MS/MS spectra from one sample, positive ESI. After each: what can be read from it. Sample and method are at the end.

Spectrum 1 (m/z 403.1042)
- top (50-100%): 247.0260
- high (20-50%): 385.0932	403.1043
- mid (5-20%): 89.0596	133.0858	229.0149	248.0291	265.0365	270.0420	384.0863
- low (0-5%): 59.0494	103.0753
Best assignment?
Probably not a sample metabolite as such: iron adduct ion, FeC16H27O8+. RT = 2.8 min

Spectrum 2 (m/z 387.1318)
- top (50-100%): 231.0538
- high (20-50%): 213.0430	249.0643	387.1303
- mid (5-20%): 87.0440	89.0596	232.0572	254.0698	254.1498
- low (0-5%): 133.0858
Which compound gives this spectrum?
Small ions: 89.0596 C4H9O2+, 87.0440 C4H7O2+. RT = 2.8 min

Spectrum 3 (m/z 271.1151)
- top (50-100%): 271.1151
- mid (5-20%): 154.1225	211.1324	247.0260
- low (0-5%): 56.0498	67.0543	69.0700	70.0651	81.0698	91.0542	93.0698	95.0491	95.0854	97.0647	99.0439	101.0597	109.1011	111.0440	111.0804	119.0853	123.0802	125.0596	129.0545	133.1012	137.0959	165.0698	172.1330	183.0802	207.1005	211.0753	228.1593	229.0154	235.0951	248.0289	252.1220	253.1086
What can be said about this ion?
Composition C11H20NaO6+; not identified further. This ion alone may not settle the call. RT = 2.8 min

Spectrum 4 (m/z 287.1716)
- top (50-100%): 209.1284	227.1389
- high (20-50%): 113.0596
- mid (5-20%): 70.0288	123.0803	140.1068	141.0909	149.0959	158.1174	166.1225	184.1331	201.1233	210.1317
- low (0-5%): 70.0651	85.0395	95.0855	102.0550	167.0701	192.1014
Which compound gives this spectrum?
Candidate ion formulas, none certain: C12H23N4O4+, score 0.73. Top candidate: [M+H]+ of C12H22N4O4. Under C12H23N4O4+: main product ions: 227.1389 C11H19N2O3+, 209.1284 C11H17N2O2+, 201.1233 C9H17N2O3+, 184.1331 C10H18NO2+, 166.1225 C10H16NO+, 158.1174 C8H16NO2+, 149.0959 C10H13O+, 141.0909 C8H13O2+, 140.1068 C8H14NO+, 123.0803 C8H11O+, 113.0596 C6H9O2+, 95.0855 C7H11+, 70.0288 C3H4NO+. RT = 2.7 min

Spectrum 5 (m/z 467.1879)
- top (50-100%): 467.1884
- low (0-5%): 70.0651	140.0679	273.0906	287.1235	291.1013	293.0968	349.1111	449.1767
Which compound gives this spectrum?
Neutral losses: H2O to 449.1767. Small ions: 70.0651 C4H8N+. RT = 2.8 min

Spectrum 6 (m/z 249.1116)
- top (50-100%): 249.1115 [C14H17O4+ precursor]
- high (20-50%): 83.0854 [C6H11+]	111.0803 [C7H11O+]	175.0963	213.1118	231.1222
- mid (5-20%): 55.0545 [C4H7+]	69.0699 [C5H9+]	95.0854 [C7H11+]	129.0697 [C10H9+]	129.0907 [C7H13O2+]	131.0855 [C10H11+]	157.0856 [C8H13O3+ (loss of C6H4O)]	159.0802 [C11H11O+ (loss of C3H6O3)]	161.0958 [C11H13O+ (loss of C3H4O3)]	187.0751 [C12H11O2+ (loss of C2H6O2)]	189.0907 [C12H13O2+ (loss of C2H4O2)]	204.0781 [C12H12O3+•]	231.1011 [C14H15O3+ (loss of H2O)]
- low (0-5%): 57.0338 [C3H5O+]	61.0398	93.0698 [C7H9+]	99.0440 [C5H7O2+]	121.0646 [C8H9O+]	139.0752 [C8H11O2+]	143.0854 [C11H11+]	145.1010 [C11H13+]	157.0646 [C11H9O+ (loss of C3H8O3)]	171.0801 [C12H11O+ (loss of C2H6O3)]	171.1164 [C13H15+ (loss of CH2O4)]	189.1271	191.1063 [C12H15O2+ (loss of C2H2O2)]	214.1152	215.1273	216.0779	221.1167 [C13H17O3+ (loss of CO)]
Which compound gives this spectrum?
Composition C14H17O4+; not identified further. RT = 2.8 min

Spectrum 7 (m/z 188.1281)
- top (50-100%): 170.1173 [C9H16NO2+ (loss of H2O)]
- high (20-50%): 107.0854 [C8H11+ (loss of CH7NO3)]	125.0960 [C8H13O+ (loss of CH5NO2)]
- mid (5-20%): 83.0854 [C6H11+]	97.1011 [C7H13+ (loss of C2H5NO3)]	124.1120 [C8H14N+ (loss of CH2O2 + H2O)]	135.0803 [C9H11O+ (loss of 2 H2O + NH3)]	142.1225 [C8H16NO+ (loss of CH2O2)]	152.1068 [C9H14NO+ (loss of 2 H2O)]	153.0908 [C9H13O2+ (loss of H2O + NH3)]	171.1204
- low (0-5%): 55.0545	67.0543	79.0541	171.1013
What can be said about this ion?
[M+H]+ of C9H17NO3; best candidate, uncertain: 9-amino-9-oxononanoic acid, NC(=O)CCCCCCCC(=O)O. RT = 2.7 min.
Chance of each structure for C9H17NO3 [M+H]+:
- 9-amino-9-oxononanoic acid, NC(=O)CCCCCCCC(=O)O 0.53
- 8-amino-7-oxononanoic acid, CC(N)C(=O)CCCCCC(=O)O 0.07
- 8-amino-2-methyl-8-oxooctanoic acid, CC(CCCCCC(N)=O)C(=O)O 0.05
- none of these 0.35

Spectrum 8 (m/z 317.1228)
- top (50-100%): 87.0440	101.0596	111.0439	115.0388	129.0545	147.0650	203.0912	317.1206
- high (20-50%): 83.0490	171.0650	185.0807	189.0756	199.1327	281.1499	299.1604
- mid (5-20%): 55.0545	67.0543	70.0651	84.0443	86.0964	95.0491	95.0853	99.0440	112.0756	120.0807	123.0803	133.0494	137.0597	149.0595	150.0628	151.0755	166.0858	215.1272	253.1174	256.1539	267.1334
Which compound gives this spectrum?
Neutral losses: C5H8O4 to 185.0807, C6H10O4 to 171.0650. Small ions: 171.0650 C8H11O4+, 151.0755 C9H11O2+, 147.0650 C6H11O4+, 137.0597 C8H9O2+, 133.0494 C5H9O4+, 129.0545 C6H9O3+, 123.0803 C8H11O+, 120.0807 C8H10N+, 115.0388 C5H7O3+, 112.0756 C6H10NO+, 111.0439 C6H7O2+, 101.0596 C5H9O2+, 99.0440 C5H7O2+, 95.0853 C7H11+, 95.0491 C6H7O+, 87.0440 C4H7O2+, 86.0964 C5H12N+, 84.0443 C4H6NO+, 83.0490 C5H7O+, 70.0651 C4H8N+, 67.0543 C5H7+, 55.0545 C4H7+. RT = 2.8 min

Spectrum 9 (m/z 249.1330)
- top (50-100%): 83.0854 [C6H11+]	111.0803 [C7H11O+]	175.0963 [C8H15O4+ (loss of C3H6O2)]	213.1118 [C11H17O4+ (loss of 2 H2O)]	231.1217 [C11H19O5+ (loss of H2O)]
- high (20-50%): 157.0494	157.0857 [C8H13O3+ (loss of C3H8O3)]	159.0803 [C11H11O+ (loss of H10O5)]	187.0752
- mid (5-20%): 55.0545 [C4H7+]	69.0699 [C5H9+]	93.0698 [C7H9+]	95.0854 [C7H11+]	129.0698 [C10H9+]	129.0908 [C7H13O2+]	131.0854 [C10H11+]	139.0752 [C8H11O2+]	143.0854	157.0644	161.0958	171.0802	189.0907	189.1271	204.0782	215.1276	221.1167	231.1011
- low (0-5%): 57.0337	121.0645 [C8H9O+]	145.0648	159.1015 [C8H15O3+ (loss of C3H6O3)]	171.1163	176.0994	199.0748	214.1152	216.0777
What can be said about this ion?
Tentatively the lipid MG 8:1;O2 (C11H20O6, [M+H]+). RT = 2.9 min

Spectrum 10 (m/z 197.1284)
- top (50-100%): 137.0960 [C9H13O+ (loss of CH4N2O)]	154.1225 [C9H16NO+ (loss of HNCO)]
- high (20-50%): 109.1011 [C8H13+ (loss of C2H4N2O2)]	197.1293 [C10H17N2O2+ precursor]
- mid (5-20%): 56.0497 [C3H6N+]	67.0543 [C5H7+]	119.0854 [C9H11+ (loss of CH6N2O2)]	138.0994	179.1063	180.1013 [C10H14NO2+ (loss of NH3)]
- low (0-5%): 69.0699 [C5H9+]	81.0698	91.0541 [C7H7+]	93.0698 [C7H9+]	95.0854 [C7H11+]	109.0647	133.1010	137.0604	151.0389	151.1114	152.1066	155.1261	161.0959	179.0698
Identity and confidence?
Ion C10H17N2O2+, likely [M+H]+ of C10H16N2O2; structure open. RT = 2.8 min

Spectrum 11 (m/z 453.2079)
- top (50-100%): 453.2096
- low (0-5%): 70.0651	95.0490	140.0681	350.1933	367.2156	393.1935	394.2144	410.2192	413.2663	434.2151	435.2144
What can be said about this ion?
Small ions: 95.0490 C6H7O+, 70.0651 C4H8N+. RT = 2.8 min

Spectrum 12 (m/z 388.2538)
- top (50-100%): 89.0596 [C4H9O2+]	133.0858 [C6H13O3+]
- high (20-50%): 177.1120 [C8H17O4+]	371.2270 [C16H35O9+ (loss of NH3)]
- mid (5-20%): 87.0440 [C4H7O2+]	140.0683	231.0537	232.0570	249.0643	250.0681
- low (0-5%): 70.0651	90.0630	128.0704	213.0426	283.1755	372.2312
Best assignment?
[M+NH4]+ of C16H34O9, probably Octaethylene glycol, OCCOCCOCCOCCOCCOCCOCCOCCO. RT = 2.8 min.
Chance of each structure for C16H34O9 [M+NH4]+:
- Octaethylene glycol, OCCOCCOCCOCCOCCOCCOCCOCCO 0.87
- none of these 0.13

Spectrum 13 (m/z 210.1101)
- top (50-100%): 210.1098 [C9H17NNaO3+ precursor]
- high (20-50%): 93.0698 [C7H9+]	99.0440 [C5H7O2+]	133.1010	151.1115	153.0908 [C9H13O2+ (loss of H4NNaO)]
- mid (5-20%): 57.0338 [C3H5O+]	71.0491 [C4H7O+]	81.0698 [C6H9+]	83.0490 [C5H7O+]	83.0854 [C6H11+]	85.0647 [C5H9O+]	95.0491 [C6H7O+]	95.0854 [C7H11+]	99.0803 [C6H11O+]	105.0334 [C7H5O+]	105.0698 [C8H9+]	107.0854 [C8H11+]	109.0647 [C7H9O+]	109.1011 [C8H13+]	111.0804 [C7H11O+ (loss of C2H6NNaO2)]	119.0854 [C9H11+ (loss of H6NNaO3)]	121.1010 [C9H13+ (loss of H4NNaO3)]	123.0803 [C8H11O+ (loss of CH6NNaO2)]	125.0595 [C7H9O2+ (loss of C2H8NNaO)]	127.0752 [C7H11O2+ (loss of C2H6NNaO)]	131.0854	135.0803 [C9H11O+ (loss of H6NNaO2)]	149.0597	149.0959	151.0752 [C9H11O2+ (loss of H6NNaO)]	166.1225	173.1322	191.1429	193.0852	193.1219
Identity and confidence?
Ion formula probably C9H17NNaO3+. This ion alone may not settle the call. RT = 2.7 min

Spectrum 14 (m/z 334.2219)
- top (50-100%): 215.1276 [C11H19O4+]
- high (20-50%): 334.2239 [C16H32NO6+ precursor]
- mid (5-20%): 216.1309
- low (0-5%): 97.1011	125.0959 [C8H13O+]
Best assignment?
Ion C16H32NO6+, likely [M+NH4]+ of C16H28O6; structure open. This ion alone may not settle the call. RT = 2.8 min

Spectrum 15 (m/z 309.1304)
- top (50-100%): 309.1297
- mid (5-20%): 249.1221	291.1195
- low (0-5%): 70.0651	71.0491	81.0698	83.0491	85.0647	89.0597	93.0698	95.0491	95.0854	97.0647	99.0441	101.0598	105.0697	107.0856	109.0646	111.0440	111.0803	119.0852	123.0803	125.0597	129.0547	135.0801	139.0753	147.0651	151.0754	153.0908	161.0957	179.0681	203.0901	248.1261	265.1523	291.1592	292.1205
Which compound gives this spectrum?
Neutral losses: H2O to 291.1195. Small ions: 151.0754 C9H11O2+, 147.0651 C6H11O4+, 139.0753 C8H11O2+, 135.0801 C9H11O+, 129.0547 C6H9O3+, 125.0597 C7H9O2+, 123.0803 C8H11O+, 119.0852 C9H11+, 111.0803 C7H11O+, 111.0440 C6H7O2+, 109.0646 C7H9O+, 107.0856 C8H11+, 105.0697 C8H9+, 101.0598 C5H9O2+, 99.0441 C5H7O2+, 97.0647 C6H9O+, 95.0854 C7H11+, 95.0491 C6H7O+, 93.0698 C7H9+, 89.0597 C4H9O2+, 85.0647 C5H9O+, 83.0491 C5H7O+, 81.0698 C6H9+, 71.0491 C4H7O+, 70.0651 C4H8N+. RT = 2.7 min

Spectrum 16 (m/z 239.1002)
- top (50-100%): 222.0734 [C9H13NNaO4+ (loss of NH3)]	239.0988 [C9H16N2NaO4+ precursor]
- high (20-50%): 89.0596 [C4H9O2+]	95.0491 [C6H7O+]	99.0440 [C5H7O2+]	111.0803 [C7H11O+]	133.1011	161.0960	175.1112	179.1064	193.0855	196.0941 [C8H15NNaO3+ (loss of HNCO)]	203.1051	221.1286
- mid (5-20%): 81.0699 [C6H9+]	85.0647 [C5H9O+]	93.0697 [C7H9+]	97.0647 [C6H9O+]	105.0698 [C8H9+]	107.0854 [C8H11+]	109.0647 [C7H9O+]	119.0854 [C9H11+]	121.0648 [C8H9O+]	123.0802 [C8H11O+]	133.0858 [C6H13O3+]	135.0804	137.0960	147.0805	149.0960	151.0754 [C9H11O2+ (loss of H5N2NaO2)]	163.0753	165.0907	175.0753	193.1221	221.0815	221.1155
Annotation?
Ion C9H16N2NaO4+, likely [M+Na]+ of C9H16N2O4; structure open. This ion alone may not settle the call. RT = 2.8 min

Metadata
Source given for the study: built environment
Mass spectrometer: Q Exactive
Study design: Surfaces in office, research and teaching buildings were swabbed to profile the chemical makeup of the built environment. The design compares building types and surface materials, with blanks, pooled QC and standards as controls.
Sample metadata: extract: 50% ethanol; surface location: stair_handrail; method: C18 positive ESI Q Exactive Plus; setting: office building; material: metal surface swab
Data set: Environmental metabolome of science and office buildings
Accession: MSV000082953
